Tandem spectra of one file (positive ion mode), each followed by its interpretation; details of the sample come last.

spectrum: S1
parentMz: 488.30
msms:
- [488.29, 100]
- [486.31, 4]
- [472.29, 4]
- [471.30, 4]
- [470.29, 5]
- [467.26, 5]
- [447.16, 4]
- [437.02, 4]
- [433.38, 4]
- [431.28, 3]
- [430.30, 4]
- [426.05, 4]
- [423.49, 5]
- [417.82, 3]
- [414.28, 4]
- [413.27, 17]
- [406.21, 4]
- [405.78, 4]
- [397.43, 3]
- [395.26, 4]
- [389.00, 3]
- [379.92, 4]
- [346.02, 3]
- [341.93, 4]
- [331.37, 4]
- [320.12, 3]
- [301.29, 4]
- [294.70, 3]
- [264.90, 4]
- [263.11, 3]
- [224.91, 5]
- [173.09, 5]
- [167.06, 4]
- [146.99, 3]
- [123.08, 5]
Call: Tentative composition C26H43NNaO6+. tR 186 s.

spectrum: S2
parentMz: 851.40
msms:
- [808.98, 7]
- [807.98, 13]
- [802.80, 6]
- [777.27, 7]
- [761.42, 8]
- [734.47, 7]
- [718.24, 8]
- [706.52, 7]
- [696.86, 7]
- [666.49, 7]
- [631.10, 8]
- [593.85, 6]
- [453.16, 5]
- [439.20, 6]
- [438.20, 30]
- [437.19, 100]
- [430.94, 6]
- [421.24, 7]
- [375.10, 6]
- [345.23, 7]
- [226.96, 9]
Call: Tentative composition C48H60NaO12+. A better scan would help confirm this. Confidence 0.74. tR 239 s.

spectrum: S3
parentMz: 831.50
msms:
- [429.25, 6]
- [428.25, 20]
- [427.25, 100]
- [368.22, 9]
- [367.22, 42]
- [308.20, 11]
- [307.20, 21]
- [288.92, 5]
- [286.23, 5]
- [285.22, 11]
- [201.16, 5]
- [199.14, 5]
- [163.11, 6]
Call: Tentative composition C48H72NaO10+. Confidence 0.60. tR 436 s.

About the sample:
Species: Cyanobacteria
Instrument: maXis
Study design: A collection of cyanobacterial samples (plate 31) analysed by LC-MS/MS on a maXis instrument for GNPS molecular networking. Runs are fractions or extracts of different cyanobacterial strains, with no designed comparison between conditions.
Method: maXis instrument
Data set: Cyanobacterial collection Plate31
Accession: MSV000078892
